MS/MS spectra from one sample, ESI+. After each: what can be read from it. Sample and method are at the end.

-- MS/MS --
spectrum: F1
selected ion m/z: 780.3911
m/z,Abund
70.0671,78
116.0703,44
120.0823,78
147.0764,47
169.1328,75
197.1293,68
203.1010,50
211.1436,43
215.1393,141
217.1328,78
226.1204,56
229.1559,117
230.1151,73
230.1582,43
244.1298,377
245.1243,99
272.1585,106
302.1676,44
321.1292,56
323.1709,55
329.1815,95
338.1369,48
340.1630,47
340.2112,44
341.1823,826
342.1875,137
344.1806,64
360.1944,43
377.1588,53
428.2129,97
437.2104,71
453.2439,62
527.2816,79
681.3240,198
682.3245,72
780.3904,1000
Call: Likely formula C37H55N7O10 ([M+Na]+, ion C37H55N7NaO10+). This ion alone may not settle the call. Elutes at 189 s.
Peak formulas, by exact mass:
  116.0703 C5H10NO2+
  147.0764 C5H11N2O3+
  169.1328 C9H17N2O+
  211.1436 C11H19N2O2+
  780.3904 C37H55N7NaO10+ (precursor)

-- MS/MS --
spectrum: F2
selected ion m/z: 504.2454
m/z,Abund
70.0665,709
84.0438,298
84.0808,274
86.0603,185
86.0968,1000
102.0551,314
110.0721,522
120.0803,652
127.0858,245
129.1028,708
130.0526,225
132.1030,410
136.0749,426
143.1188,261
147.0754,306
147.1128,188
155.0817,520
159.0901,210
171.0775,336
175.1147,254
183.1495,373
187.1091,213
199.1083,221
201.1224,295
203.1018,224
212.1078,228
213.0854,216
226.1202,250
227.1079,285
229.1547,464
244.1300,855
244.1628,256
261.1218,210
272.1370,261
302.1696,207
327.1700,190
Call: Low-mass fragments fit 147.0754 C5H11N2O3+, 143.1188 C7H15N2O+, 132.1030 C6H14NO2+, 102.0551 C4H8NO2+, 86.0968 C5H12N+, 86.0603 C4H8NO+, 84.0808 C5H10N+. No confident formula. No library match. Elutes at 154 s.

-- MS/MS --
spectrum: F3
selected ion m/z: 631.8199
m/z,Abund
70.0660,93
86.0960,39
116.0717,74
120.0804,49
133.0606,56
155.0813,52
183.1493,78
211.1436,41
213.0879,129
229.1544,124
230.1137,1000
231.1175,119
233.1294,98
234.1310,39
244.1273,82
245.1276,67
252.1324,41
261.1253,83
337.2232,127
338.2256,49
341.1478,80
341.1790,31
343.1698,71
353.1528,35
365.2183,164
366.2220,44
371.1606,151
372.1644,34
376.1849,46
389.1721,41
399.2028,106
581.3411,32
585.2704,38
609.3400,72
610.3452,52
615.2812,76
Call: Low-mass fragments fit 116.0717 C5H10NO2+, 70.0660 C4H8N+. No confident formula. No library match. Elutes at 192 s.

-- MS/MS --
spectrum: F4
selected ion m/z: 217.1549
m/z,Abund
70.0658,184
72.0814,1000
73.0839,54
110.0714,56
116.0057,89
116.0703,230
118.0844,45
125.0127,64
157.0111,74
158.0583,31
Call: Likely formula C10H20N2O3 ([M+H]+, ion C10H21N2O3+). Class: Carboxylic acids and derivatives. A better scan would help confirm this. Elutes at 27 s.
Peak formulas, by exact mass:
  70.0658 C4H8N+
  72.0814 C4H10N+
  116.0703 C5H10NO2+

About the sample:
MS platform: impact HD
Study design: Four human gut bacteria were grown anaerobically for 48 h in diluted BHI medium, some with a mix of reference chemical compounds added. Extracts were analysed by LC-MS/MS to find microbial biotransformation of the compounds. Uninoculated medium controls are included.
Extract: methanol-water (4:1)
Treatment: reference chemical compound mix
Time: 48 h
Setting: anaerobic
Run type: medium control
Medium: diluted BHI
Material: culture medium
Study: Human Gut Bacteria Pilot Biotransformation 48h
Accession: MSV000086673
